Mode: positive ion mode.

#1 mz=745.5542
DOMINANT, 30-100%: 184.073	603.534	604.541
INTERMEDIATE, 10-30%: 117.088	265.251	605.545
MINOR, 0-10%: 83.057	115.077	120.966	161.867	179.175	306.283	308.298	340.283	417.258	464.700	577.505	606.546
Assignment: Ion formula probably C40H78N2O8P+. This scan alone may not settle the call. Retention 9.9 min.
Peak assignments: 115.077 C6H11O2+ | 184.073 C5H15NO4P+ | 265.251 C18H33O+ | 340.283 C20H38NO3+ | 604.541 C35H75NO4P+

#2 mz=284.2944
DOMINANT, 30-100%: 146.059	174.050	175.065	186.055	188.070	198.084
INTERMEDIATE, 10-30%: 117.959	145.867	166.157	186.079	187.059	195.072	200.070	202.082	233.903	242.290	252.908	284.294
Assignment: Ion formula probably C18H38NO+. Some main peaks are unassigned, so the spectrum may be mixed. Retention 10.6 min.

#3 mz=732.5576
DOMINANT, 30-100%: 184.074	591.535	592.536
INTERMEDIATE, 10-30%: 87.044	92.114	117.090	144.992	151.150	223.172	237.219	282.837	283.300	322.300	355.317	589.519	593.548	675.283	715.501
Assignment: Ion formula probably C40H79NO8P+. Class: Glycerophospholipids. Retention 7.7 min.
Peak assignments: 87.044 C4H7O2+ | 117.090 C6H13O2+ | 283.300 C19H39O+ | 589.519 C38H69O4+ | 591.535 C38H71O4+ | 593.548 C38H73O4+

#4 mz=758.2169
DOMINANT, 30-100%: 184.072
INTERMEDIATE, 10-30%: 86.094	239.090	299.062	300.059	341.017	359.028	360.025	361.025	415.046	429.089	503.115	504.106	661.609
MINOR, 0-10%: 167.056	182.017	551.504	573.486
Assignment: Reads as siloxane background ion. This scan alone may not settle the call. Retention 11.6 min.

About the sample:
Source given for the study: Homo sapiens
Mass spectrometer: maXis
Preparation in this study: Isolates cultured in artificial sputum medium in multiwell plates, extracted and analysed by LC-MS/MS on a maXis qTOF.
Medium: artificial sputum medium
Material: culture
Study: CF Strains ASM Media
Keywords: Cystic Fibrosis, isolates, pathogen
MassIVE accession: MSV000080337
